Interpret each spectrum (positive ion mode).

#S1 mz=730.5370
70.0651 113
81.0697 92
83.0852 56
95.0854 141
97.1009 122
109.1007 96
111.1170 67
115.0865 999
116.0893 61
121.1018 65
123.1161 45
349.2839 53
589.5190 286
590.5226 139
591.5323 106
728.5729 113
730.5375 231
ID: Tentative composition C40H77NO8P+. RT 1281 s.

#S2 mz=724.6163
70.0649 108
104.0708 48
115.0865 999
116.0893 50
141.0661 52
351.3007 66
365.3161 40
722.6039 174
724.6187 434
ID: Small ions: 115.0865 C5H11N2O+, 70.0649 C4H8N+. RT 1282 s.

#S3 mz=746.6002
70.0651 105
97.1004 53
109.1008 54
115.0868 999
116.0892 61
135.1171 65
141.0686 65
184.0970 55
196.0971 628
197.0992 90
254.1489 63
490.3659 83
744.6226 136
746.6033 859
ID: Small ions: 135.1171 C10H15+, 115.0868 C5H11N2O+, 109.1008 C8H13+, 97.1004 C7H13+, 70.0651 C4H8N+. RT 1284 s.

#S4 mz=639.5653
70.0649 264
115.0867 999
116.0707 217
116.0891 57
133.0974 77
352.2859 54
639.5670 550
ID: Ion C38H75N2O5+, likely [M+H]+ of C38H74N2O5; structure open. Class: Carboxylic acids and derivatives. (p = 0.99). RT 1293 s.
Structure candidates for C38H74N2O5 [M+H]+, most likely first: 0.08 CCCCCCCCCCCCCCCCC(=O)OC(CCCCCCCCCCCCC)CC(=O)NC(CCCN)C(=O)O (in silico) | 0.03 CCCCCCCCCCCCCCCCC(=O)OC(CCCCCCCC)CCCCCCC(=O)NC(CCCN)C(=O)O | 0.03 CC(C)CCCCCCCCCCCCCC(=O)OC(CCCCCCCCCCC(C)C)CC(=O)NC(CCCN)C(=O)O (in silico) | 0.86 something else
Assigned peaks: 70.0649: C4H8N+ | 115.0867: C5H11N2O+ | 116.0707: C5H10NO2+ | 133.0974: C5H13N2O2+ | 352.2859: C21H38NO3+ | 639.5670: C38H75N2O5+ precursor

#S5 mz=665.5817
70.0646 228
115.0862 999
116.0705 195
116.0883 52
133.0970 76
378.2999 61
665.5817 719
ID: [M+H]+ of C40H76N2O5; a weak lead is CCCCCCCCCC=CCCCCCCCCCC(=O)OC(CCCCCC)CCCCCCC(=O)NC(CCCN)C(=O)O or something close to it. Class: Carboxylic acids and derivatives. (p = 0.52). RT 1294 s.
Assigned peaks: 70.0646: C4H8N+ | 115.0862: C5H11N2O+ | 116.0705: C5H10NO2+ | 133.0970: C5H13N2O2+ | 378.2999: C23H40NO3+ | 665.5817: C40H77N2O5+ precursor

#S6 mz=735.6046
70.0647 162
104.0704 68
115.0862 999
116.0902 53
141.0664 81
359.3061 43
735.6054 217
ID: Small ions: 115.0862 C5H11N2O+, 104.0704 C4H10NO2+, 70.0647 C4H8N+. Often a marker: 70.0647 (proline immonium); isomers are possible. Candidate ion formulas, none certain: C40H83N2O9+ 0.14; C40H84N2O7P+ 0.11. RT 1298 s.

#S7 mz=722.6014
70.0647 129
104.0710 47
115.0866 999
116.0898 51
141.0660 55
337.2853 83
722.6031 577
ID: Small ions: 115.0866 C5H11N2O+, 70.0647 C4H8N+. Candidate ion formulas, none certain: C42H80N3O6+ 0.20. RT 1306 s.

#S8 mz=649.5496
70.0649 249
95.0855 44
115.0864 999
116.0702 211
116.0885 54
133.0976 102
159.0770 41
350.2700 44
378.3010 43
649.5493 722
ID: [M+H]+ of C39H72N2O5; a weak lead is CCCCCCC=CCCCCCCCC(=O)OC(C=CCCCCCCCC)CCCCCCC(=O)NC(CCCN)C(=O)O or something close to it. Class: Carboxylic acids and derivatives. (p = 0.52). RT 1310 s.
Structure candidates for C39H72N2O5 [M+H]+, most likely first: 0.28 CCCCCCC=CCCCCCCCC(=O)OC(C=CCCCCCCCC)CCCCCCC(=O)NC(CCCN)C(=O)O | 0.72 something else
Assigned peaks: 70.0649: C4H8N+ | 95.0855: C7H11+ | 115.0864: C5H11N2O+ | 116.0702: C5H10NO2+ | 133.0976: C5H13N2O2+ | 159.0770: C6H11N2O3+ | 350.2700: C21H36NO3+ | 378.3010: C23H40NO3+ | 649.5493: C39H73N2O5+ precursor

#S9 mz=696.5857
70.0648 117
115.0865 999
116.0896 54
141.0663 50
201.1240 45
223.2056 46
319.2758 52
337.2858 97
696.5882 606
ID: Tentative composition C40H78N3O6+. (p = 0.64). RT 1313 s.
Assigned peaks: 70.0648: C4H8N+ | 115.0865: C5H11N2O+ | 141.0663: C6H9N2O2+ | 201.1240: C9H17N2O3+ | 223.2056: C15H27O+ | 319.2758: C20H35N2O+ | 337.2858: C20H37N2O2+ | 696.5882: C40H78N3O6+ precursor

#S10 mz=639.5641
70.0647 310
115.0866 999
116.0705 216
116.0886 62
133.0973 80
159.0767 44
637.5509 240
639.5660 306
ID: Ion C38H75N2O5+, likely [M+H]+ of C38H74N2O5; structure open. Class: Carboxylic acids and derivatives. (p = 0.97). RT 1334 s.
Structure candidates for C38H74N2O5 [M+H]+, most likely first: 0.08 CCCCCCCCCCCCCCCCC(=O)OC(CCCCCCCCCCCCC)CC(=O)NC(CCCN)C(=O)O (in silico) | 0.03 CCCCCCCCCCCCCCCCC(=O)OC(CCCCCCCC)CCCCCCC(=O)NC(CCCN)C(=O)O | 0.03 CC(C)CCCCCCCCCCCCCC(=O)OC(CCCCCCCCCCC(C)C)CC(=O)NC(CCCN)C(=O)O (in silico) | 0.86 something else
Assigned peaks: 70.0647: C4H8N+ | 115.0866: C5H11N2O+ | 116.0705: C5H10NO2+ | 133.0973: C5H13N2O2+ | 159.0767: C6H11N2O3+ | 639.5660: C38H75N2O5+ precursor

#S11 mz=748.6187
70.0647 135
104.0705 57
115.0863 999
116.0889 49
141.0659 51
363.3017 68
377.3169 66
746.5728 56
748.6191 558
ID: Small ions: 115.0863 C5H11N2O+, 104.0705 C4H10NO2+, 70.0647 C4H8N+. RT 1337 s.

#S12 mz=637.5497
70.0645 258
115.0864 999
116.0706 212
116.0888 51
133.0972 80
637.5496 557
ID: Ion C38H73N2O5+, likely [M+H]+ of C38H72N2O5; structure open. Class: Carboxylic acids and derivatives. (p = 0.94). RT 1342 s.
Structure candidates for C38H72N2O5 [M+H]+, most likely first: 0.12 CCCCCCCCC=CCCCCCCCC(=O)OC(CCCCCCC)CCCCCCC(=O)NC(CCCN)C(=O)O | 0.04 CCCCCCC=CCCCCCCCC(=O)OC(CCCCCCCC)CCCCCCCC(=O)NC(CCCN)C(=O)O | 0.04 CCCCCCCCC=CCCCCCCCC(=O)OC(CCCCCCCCCCCC)CC(=O)NC(CCCN)C(=O)O (in silico) | 0.03 CCCCCCCCC=CCCCCCCCCCC(=O)OC(CCCCCC)CCCCCC(=O)NC(CCCN)C(=O)O | 0.77 something else
Assigned peaks: 70.0645: C4H8N+ | 115.0864: C5H11N2O+ | 116.0706: C5H10NO2+ | 133.0972: C5H13N2O2+ | 637.5496: C38H73N2O5+ precursor

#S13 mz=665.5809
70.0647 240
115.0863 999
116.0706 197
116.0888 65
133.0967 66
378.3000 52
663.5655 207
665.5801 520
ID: [M+H]+ of C40H76N2O5; a weak lead is CCCCCCCCCC=CCCCCCCCCCC(=O)OC(CCCCCC)CCCCCCC(=O)NC(CCCN)C(=O)O or something close to it. Class: Carboxylic acids and derivatives. This scan alone may not settle the call. (p = 0.51). RT 1349 s.
Assigned peaks: 70.0647: C4H8N+ | 115.0863: C5H11N2O+ | 116.0706: C5H10NO2+ | 133.0967: C5H13N2O2+ | 378.3000: C23H40NO3+ | 665.5801: C40H77N2O5+ precursor

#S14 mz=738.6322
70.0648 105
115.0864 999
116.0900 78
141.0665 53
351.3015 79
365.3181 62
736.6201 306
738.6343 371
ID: Small ions: 115.0864 C5H11N2O+, 70.0648 C4H8N+. RT 1360 s.

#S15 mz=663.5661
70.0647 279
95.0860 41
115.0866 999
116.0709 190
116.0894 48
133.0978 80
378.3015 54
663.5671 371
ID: Ion C40H75N2O5+, likely [M+H]+ of C40H74N2O5; structure open. (p = 0.96). RT 1363 s.
Structure candidates for C40H74N2O5 [M+H]+, most likely first: 0.08 CCCCCCCC=CCCCCCCCC(=O)OC(C=CCCCCCCCC)CCCCCCC(=O)NC(CCCN)C(=O)O | 0.04 CCCCCC=CCC=CCCCCCCCC(=O)OC(CCCCCCCC)CCCCCCCC(=O)NC(CCCN)C(=O)O | 0.03 CCCCCC=CCC=CCCCCCCCCCCCC(=O)OC(CCCCCC)CCCCCC(=O)NC(CCCN)C(=O)O | 0.85 something else
Assigned peaks: 70.0647: C4H8N+ | 95.0860: C7H11+ | 115.0866: C5H11N2O+ | 116.0709: C5H10NO2+ | 133.0978: C5H13N2O2+ | 378.3015: C23H40NO3+ | 663.5671: C40H75N2O5+ precursor

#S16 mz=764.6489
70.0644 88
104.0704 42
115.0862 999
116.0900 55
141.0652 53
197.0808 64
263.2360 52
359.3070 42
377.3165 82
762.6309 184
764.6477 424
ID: Small ions: 115.0862 C5H11N2O+, 70.0644 C4H8N+. RT 1370 s.

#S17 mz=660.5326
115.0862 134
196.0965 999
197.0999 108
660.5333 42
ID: Tentative composition C44H70NO3+. (p = 0.62). RT 1372 s.
Structure candidates for C44H69NO3 [M+H]+, most likely first: 0.10 COc1c(C)c(CC=C(C)CCC=C(C)CCC=C(C)CCC=C(C)CCC=C(C)CCC=C(C)CCC=C(C)C)c(O)c(OC)c1N (in silico) | 0.05 CNc1c(O)c(C)c(CC=C(C)CCC=C(C)CCC=C(C)CCC=C(C)CCC=C(C)CCC=C(C)CCC=C(C)C)c(O)c1OC (in silico) | 0.85 something else
Assigned peaks: 196.0965: C10H14NO3+ | 660.5333: C44H70NO3+ precursor

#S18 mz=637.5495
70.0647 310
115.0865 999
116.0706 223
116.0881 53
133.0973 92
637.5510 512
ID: Ion C38H73N2O5+, likely [M+H]+ of C38H72N2O5; structure open. Class: Carboxylic acids and derivatives. (p = 0.94). RT 1375 s.
Structure candidates for C38H72N2O5 [M+H]+, most likely first: 0.12 CCCCCCCCC=CCCCCCCCC(=O)OC(CCCCCCC)CCCCCCC(=O)NC(CCCN)C(=O)O | 0.04 CCCCCCC=CCCCCCCCC(=O)OC(CCCCCCCC)CCCCCCCC(=O)NC(CCCN)C(=O)O | 0.04 CCCCCCCCC=CCCCCCCCC(=O)OC(CCCCCCCCCCCC)CC(=O)NC(CCCN)C(=O)O (in silico) | 0.03 CCCCCCCCC=CCCCCCCCCCC(=O)OC(CCCCCC)CCCCCC(=O)NC(CCCN)C(=O)O | 0.77 something else
Assigned peaks: 70.0647: C4H8N+ | 115.0865: C5H11N2O+ | 116.0706: C5H10NO2+ | 133.0973: C5H13N2O2+ | 637.5510: C38H73N2O5+ precursor

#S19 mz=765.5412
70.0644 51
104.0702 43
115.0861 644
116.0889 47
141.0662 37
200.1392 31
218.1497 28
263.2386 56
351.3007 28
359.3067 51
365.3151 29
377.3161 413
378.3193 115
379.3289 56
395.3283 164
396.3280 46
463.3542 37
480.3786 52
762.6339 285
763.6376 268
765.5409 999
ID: Tentative composition C49H74NaO5+. This ion alone may not settle the call. RT 1382 s.

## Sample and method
Organism or sample type: Vibrio coralliilyticus
Mass spectrometer: impact II
Study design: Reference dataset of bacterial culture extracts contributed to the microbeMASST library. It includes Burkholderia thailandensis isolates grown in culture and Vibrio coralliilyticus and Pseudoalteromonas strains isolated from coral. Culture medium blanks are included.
Extract: fresh (wet) material
Material: bacterial culture from coral isolate
